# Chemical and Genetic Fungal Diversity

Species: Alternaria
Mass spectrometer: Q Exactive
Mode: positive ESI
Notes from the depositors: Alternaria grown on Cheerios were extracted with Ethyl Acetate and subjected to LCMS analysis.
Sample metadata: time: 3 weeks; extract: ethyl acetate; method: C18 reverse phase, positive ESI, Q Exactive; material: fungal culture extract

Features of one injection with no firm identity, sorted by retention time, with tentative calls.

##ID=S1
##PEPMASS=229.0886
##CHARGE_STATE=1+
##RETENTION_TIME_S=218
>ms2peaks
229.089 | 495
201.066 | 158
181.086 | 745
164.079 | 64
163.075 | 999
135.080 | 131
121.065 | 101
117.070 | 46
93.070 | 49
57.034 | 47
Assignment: C11H17O3S+; most likely C11H16O3S as [M+H]+. No structure assigned.
Peak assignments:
  57.034 = C3H5O+
  93.070 = C7H9+
  117.070 = C9H9+
  121.065 = C8H9O+
  135.080 = C9H11O+ (loss of C2H6O2S)
  163.075 = C10H11O2+ (loss of CH6OS)
  181.086 = C10H13O3+ (loss of CH4S)
  229.089 = C11H17O3S+ (precursor)

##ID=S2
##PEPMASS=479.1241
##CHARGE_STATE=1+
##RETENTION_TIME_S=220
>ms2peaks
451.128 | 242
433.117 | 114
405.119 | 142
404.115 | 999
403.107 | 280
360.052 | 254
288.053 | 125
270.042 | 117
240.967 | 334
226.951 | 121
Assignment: Mass differences fit CO to 451.128. Tentative formulas, best first: C23H24N2NaO6S+ 0.19; C20H25N4O6P2+ 0.11.

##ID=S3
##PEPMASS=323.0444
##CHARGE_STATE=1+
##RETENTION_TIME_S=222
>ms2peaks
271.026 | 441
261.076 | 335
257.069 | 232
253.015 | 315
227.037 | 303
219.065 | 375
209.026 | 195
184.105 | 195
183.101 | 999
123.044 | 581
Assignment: Low-mass fragments fit 123.044 C7H7O2+.

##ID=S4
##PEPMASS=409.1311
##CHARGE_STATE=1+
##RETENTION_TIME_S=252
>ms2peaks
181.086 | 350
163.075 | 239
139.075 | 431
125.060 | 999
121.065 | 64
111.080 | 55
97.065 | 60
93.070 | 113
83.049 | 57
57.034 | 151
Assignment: Low-mass fragments fit 125.060 C7H9O2+, 121.065 C8H9O+, 111.080 C7H11O+, 97.065 C6H9O+, 93.070 C7H9+, 83.049 C5H7O+, 57.034 C3H5O+.

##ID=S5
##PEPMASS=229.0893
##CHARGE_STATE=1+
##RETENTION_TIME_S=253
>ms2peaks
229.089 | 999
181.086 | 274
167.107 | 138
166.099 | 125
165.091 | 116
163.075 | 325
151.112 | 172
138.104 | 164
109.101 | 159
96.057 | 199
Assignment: C11H17O3S+; most likely C11H16O3S as [M+H]+. No structure assigned.
Peak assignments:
  109.101 = C8H13+
  151.112 = C10H15O+ (loss of CH2O2S)
  163.075 = C10H11O2+ (loss of CH6OS)
  165.091 = C10H13O2+ (loss of CH4OS)
  166.099 = C10H14O2+•
  167.107 = C10H15O2+ (loss of CH2OS)
  181.086 = C10H13O3+ (loss of CH4S)
  229.089 = C11H17O3S+ (precursor)

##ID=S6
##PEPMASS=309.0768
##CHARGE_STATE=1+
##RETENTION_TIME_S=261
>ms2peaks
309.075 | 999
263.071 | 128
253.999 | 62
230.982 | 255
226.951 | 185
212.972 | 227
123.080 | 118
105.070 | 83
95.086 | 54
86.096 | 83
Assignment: Mass differences fit CH2O2 to 263.071. Low-mass fragments fit 123.080 C8H11O+, 105.070 C8H9+, 95.086 C7H11+, 86.096 C5H12N+. Commonly read as 86.096 (leucine or isoleucine immonium), though other structures fit.

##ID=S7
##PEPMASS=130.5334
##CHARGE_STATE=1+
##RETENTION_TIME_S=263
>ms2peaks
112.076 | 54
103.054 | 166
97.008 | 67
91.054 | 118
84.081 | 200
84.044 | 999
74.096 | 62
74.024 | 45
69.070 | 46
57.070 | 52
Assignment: Unknown.

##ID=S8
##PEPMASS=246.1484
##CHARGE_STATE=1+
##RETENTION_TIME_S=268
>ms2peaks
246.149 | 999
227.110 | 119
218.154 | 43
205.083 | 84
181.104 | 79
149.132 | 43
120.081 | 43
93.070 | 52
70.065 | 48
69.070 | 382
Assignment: Ion formula probably C15H20NO2+.
Peak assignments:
  69.070 = C5H9+
  70.065 = C4H8N+
  93.070 = C7H9+
  120.081 = C8H10N+
  149.132 = C11H17+ (loss of C4H3NO2)
  218.154 = C14H20NO+ (loss of CO)
  246.149 = C15H20NO2+ (precursor)

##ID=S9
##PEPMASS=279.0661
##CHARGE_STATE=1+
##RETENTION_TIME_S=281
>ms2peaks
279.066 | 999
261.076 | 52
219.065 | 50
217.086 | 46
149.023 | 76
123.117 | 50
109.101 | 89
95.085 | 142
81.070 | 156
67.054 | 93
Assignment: C12H16NaO4S+; most likely C12H16O4S as [M+Na]+. No structure assigned. Another ion of the same compound would help confirm this.
Peak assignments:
  67.054 = C5H7+
  81.070 = C6H9+
  95.085 = C7H11+
  109.101 = C8H13+
  123.117 = C9H15+
  149.023 = C8H5O3+
  279.066 = C12H16NaO4S+ (precursor)

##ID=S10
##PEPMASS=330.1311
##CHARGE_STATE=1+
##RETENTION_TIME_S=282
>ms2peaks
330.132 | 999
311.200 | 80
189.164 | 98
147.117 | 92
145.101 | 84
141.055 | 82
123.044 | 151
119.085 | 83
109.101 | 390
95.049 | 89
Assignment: Low-mass fragments fit 147.117 C11H15+, 145.101 C11H13+, 141.055 C7H9O3+, 123.044 C7H7O2+, 119.085 C9H11+, 109.101 C8H13+, 95.049 C6H7O+. Tentative formulas, best first: C11H25NO8P+ 0.33.

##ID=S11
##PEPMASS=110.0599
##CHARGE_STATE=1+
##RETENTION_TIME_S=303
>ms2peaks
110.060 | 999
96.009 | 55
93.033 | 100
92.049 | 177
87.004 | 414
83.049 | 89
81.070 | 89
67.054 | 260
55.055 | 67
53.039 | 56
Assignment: C6H8NO+; most likely C6H7NO as [M+H]+. No structure assigned.
Peak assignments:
  53.039 = C4H5+ (loss of C2H3NO)
  55.055 = C4H7+ (loss of C2HNO)
  67.054 = C5H7+ (loss of HNCO)
  83.049 = C5H7O+ (loss of HCN)
  92.049 = C6H6N+ (loss of H2O)
  93.033 = C6H5O+ (loss of NH3)
  110.060 = C6H8NO+ (precursor)
Possible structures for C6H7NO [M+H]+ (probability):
  2-aminophenol, Nc1ccccc1O: 0.05
  2-methyl-4-oxopent-2-enenitrile, CC(=O)C=C(C)C#N: 0.04
  3-oxocyclopentanecarbonitrile, N#CC1CCC(=O)C1: 0.03
  not listed: 0.88

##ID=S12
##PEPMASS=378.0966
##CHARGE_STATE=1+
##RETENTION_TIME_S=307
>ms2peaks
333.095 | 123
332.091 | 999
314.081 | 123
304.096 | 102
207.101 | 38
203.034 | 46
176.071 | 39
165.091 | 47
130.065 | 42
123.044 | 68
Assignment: Ion formula probably C21H16NO6+.
Peak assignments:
  123.044 = C7H7O2+
  130.065 = C9H8N+
  203.034 = C11H7O4+
  304.096 = C19H14NO3+ (loss of C2H2O3)
  314.081 = C20H12NO3+ (loss of CH2O2 + H2O)
  332.091 = C20H14NO4+ (loss of CH2O2)

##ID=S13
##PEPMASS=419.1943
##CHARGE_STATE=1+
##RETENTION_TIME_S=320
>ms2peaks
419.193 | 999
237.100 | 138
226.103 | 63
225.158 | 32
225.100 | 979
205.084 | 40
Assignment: C23H28N2NaO4+; most likely C23H28N2O4 as [M+Na]+. No structure assigned.
Peak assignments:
  205.084 = C10H14NaO3+
  225.100 = C12H14N2NaO+
  237.100 = C13H14N2NaO+
  419.193 = C23H28N2NaO4+ (precursor)

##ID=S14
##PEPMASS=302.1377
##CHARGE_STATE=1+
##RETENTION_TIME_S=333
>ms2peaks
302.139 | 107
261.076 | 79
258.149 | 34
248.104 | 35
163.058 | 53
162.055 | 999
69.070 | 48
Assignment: Ion formula probably C17H20NO4+.
Peak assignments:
  69.070 = C5H9+
  162.055 = C9H8NO2+
  302.139 = C17H20NO4+ (precursor)

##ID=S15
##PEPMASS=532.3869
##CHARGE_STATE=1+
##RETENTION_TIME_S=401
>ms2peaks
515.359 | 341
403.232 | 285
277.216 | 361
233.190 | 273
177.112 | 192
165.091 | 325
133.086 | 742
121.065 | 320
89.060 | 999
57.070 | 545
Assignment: Likely CC(C)(C)CC(C)(C)c1ccc(OCCOCCOCCOCCOCCOCCOCCO)cc1 (C28H50O8, [M+NH4]+). Likely class: Benzene and substituted derivatives.
Peak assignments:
  57.070 = C4H9+ from *C(C)(C)C
  121.065 = C8H9O+
  165.091 = C10H13O2+
  233.190 = C16H25O+ from *CCOc1ccc(C(C)(C)CC(C)(C)C)cc1
  277.216 = C18H29O2+ from *CCOCCOc1ccc(C(C)(C)CC(C)(C)C)cc1
  403.232 = C20H35O8+ from *c1ccc(OCCOCCOCCOCCOCCOCCOCCO)cc1
  515.359 = C28H51O8+ (loss of NH3)
Possible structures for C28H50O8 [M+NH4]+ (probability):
  CC(C)(C)CC(C)(C)c1ccc(OCCOCCOCCOCCOCCOCCOCCO)cc1: 0.76
  not listed: 0.24

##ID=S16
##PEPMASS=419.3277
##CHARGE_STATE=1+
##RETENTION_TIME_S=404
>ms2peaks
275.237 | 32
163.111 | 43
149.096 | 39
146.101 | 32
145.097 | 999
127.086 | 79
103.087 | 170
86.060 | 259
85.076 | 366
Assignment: Low-mass fragments fit 145.097 C6H13N2O2+, 127.086 C6H11N2O+, 103.087 C4H11N2O+, 86.060 C4H8NO+, 85.076 C4H9N2+. Tentative formulas, best first: C25H43N2O3+ 0.25.

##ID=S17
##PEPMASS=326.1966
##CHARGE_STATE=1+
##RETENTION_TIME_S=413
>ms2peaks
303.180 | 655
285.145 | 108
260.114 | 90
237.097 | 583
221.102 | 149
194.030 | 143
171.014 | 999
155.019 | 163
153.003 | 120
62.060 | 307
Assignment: Low-mass fragments fit 62.060 C2H8NO+.

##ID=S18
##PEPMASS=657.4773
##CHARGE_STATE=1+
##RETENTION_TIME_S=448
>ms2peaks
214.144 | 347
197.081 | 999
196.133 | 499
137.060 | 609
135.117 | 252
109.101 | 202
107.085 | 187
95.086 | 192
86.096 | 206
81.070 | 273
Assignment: Low-mass fragments fit 135.117 C10H15+, 109.101 C8H13+, 107.085 C8H11+, 95.086 C7H11+, 86.096 C5H12N+, 81.070 C6H9+. Commonly read as 86.096 (leucine or isoleucine immonium), though other structures fit.

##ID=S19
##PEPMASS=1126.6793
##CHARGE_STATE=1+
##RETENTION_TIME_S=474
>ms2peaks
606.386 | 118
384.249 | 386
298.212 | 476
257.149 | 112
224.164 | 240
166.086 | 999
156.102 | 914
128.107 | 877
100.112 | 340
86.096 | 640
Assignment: Tentatively SDZ 90-215, CCC(C)C1C(=O)N(C)C(C(C)CC)C(=O)NCC(=O)N(C)C(C(C)C)C(=O)NC(Cc2ccc(OC)cc2)C(=O)OC(C)C(=O)N2CCCCC2C(=O)N(C)C(C(C)C)C(=O)NC(C(C)C)C(=O)N(C)C(CC(=O)O)C(=O)N1C or a related isomer (C57H91N9O14, [M+H]+).
Peak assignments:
  86.096 = C5H12N+
  100.112 = C6H14N+
  128.107 = C7H14NO+
  156.102 = C8H14NO2+
  166.086 = C9H12NO2+
  224.164 = C13H22NO2+
  257.149 = C12H21N2O4+
  298.212 = C15H28N3O3+
  384.249 = C19H34N3O5+
Possible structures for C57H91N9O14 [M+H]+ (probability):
  SDZ 90-215, CCC(C)C1C(=O)N(C)C(C(C)CC)C(=O)NCC(=O)N(C)C(C(C)C)C(=O)NC(Cc2ccc(OC)cc2)C(=O)OC(C)C(=O)N2CCCCC2C(=O)N(C)C(C(C)C)C(=O)NC(C(C)C)C(=O)N(C)C(CC(=O)O)C(=O)N1C: 0.39
  not listed: 0.61

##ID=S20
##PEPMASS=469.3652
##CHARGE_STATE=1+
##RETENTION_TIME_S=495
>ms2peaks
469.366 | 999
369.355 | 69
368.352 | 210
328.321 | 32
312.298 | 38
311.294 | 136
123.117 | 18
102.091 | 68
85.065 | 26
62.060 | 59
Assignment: Ion formula probably C31H49O3+. A better scan would help confirm this.

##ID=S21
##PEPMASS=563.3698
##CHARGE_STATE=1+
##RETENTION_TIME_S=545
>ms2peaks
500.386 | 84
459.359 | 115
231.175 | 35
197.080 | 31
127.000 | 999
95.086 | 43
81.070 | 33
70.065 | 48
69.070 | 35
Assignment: Ion formula probably C34H52NaO5+. Another ion of the same compound would help confirm this.
Peak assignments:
  95.086 = C7H11+
  127.000 = C3H4NaO4+
  459.359 = C31H48NaO+

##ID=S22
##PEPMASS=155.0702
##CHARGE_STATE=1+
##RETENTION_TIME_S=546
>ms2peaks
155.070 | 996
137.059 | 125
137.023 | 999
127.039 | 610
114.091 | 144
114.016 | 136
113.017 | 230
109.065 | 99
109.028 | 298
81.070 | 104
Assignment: C8H11O3+; most likely C8H10O3 as [M+H]+. No structure assigned.

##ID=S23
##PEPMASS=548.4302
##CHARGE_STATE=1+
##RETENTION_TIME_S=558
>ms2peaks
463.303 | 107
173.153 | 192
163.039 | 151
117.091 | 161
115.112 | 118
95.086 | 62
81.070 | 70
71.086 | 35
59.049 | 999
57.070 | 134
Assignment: Ion formula probably C33H58NO5+.
Peak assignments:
  57.070 = C4H9+
  59.049 = C3H7O+
  81.070 = C6H9+
  95.086 = C7H11+
  115.112 = C7H15O+
  117.091 = C6H13O2+
  163.039 = C9H7O3+
  173.153 = C10H21O2+

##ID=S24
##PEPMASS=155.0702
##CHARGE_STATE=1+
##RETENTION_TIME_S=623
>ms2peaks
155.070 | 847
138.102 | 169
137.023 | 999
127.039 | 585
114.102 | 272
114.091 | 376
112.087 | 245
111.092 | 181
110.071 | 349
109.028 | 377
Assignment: Mass differences fit C2H4 to 127.039, C2H6O to 109.028. Low-mass fragments fit 127.039 C6H7O3+, 110.071 C5H8N3+, 109.028 C6H5O2+. Commonly read as 110.071 (histidine immonium), though other structures fit.

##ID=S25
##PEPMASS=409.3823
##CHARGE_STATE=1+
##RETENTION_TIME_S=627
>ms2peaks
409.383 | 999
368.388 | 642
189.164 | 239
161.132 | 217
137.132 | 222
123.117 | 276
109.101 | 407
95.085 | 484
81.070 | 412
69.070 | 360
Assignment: The ion is C30H49+.
Peak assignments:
  69.070 = C5H9+
  81.070 = C6H9+
  95.085 = C7H11+
  109.101 = C8H13+
  123.117 = C9H15+
  137.132 = C10H17+
  161.132 = C12H17+
  189.164 = C14H21+
  409.383 = C30H49+ (precursor)

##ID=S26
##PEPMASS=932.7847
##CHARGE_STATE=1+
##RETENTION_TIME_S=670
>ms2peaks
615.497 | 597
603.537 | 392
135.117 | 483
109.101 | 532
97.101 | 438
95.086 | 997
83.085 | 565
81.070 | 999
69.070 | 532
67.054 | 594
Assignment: Ion formula probably C57H104NO8+.

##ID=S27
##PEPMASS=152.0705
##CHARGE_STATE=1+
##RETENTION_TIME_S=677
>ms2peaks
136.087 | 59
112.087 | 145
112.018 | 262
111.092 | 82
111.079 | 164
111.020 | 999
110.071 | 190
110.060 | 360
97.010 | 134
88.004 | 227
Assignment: Ion formula probably C8H10NO2+. Some main peaks are unassigned, so the spectrum may be mixed.

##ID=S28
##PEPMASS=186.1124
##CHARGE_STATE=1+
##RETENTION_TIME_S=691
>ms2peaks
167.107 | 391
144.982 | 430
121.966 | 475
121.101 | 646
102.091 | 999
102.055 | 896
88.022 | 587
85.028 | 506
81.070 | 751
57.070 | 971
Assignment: C9H16NO3+; most likely C9H15NO3 as [M+H]+. No structure assigned.
Peak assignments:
  57.070 = C4H9+
  81.070 = C6H9+
  85.028 = C4H5O2+
  102.055 = C4H8NO2+ (loss of C5H8O)
  102.091 = C5H12NO+ (loss of C4H4O2)
Possible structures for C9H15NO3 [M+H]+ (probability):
  CC(=O)CC(=O)NC(=O)CC(C)C (in silico): 0.07
  2-methyl-N-(3-oxobutanoyl)butanamide, CCC(C)C(=O)NC(=O)CC(C)=O: 0.06
  N-(3-oxobutanoyl)pentanamide, CCCCC(=O)NC(=O)CC(C)=O: 0.04
  not listed: 0.83

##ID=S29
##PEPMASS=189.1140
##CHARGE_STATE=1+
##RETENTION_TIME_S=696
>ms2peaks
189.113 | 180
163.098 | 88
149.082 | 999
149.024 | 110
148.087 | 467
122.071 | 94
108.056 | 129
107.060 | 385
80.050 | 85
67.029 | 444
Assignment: Low-mass fragments fit 163.098 C8H11N4+, 149.082 C7H9N4+, 148.087 C8H10N3+, 122.071 C6H8N3+, 108.056 C5H6N3+, 107.060 C6H7N2+, 80.050 C5H6N+, 67.029 C3H3N2+. Tentative formulas, best first: C10H13N4+ 0.33.

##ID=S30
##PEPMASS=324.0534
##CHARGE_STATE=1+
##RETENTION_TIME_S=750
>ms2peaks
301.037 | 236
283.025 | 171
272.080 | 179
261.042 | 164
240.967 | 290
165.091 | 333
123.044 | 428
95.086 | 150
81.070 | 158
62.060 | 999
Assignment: Low-mass fragments fit 123.044 C7H7O2+, 95.086 C7H11+, 81.070 C6H9+, 62.060 C2H8NO+. Tentative formulas, best first: C14H14NO6S+ 0.41.
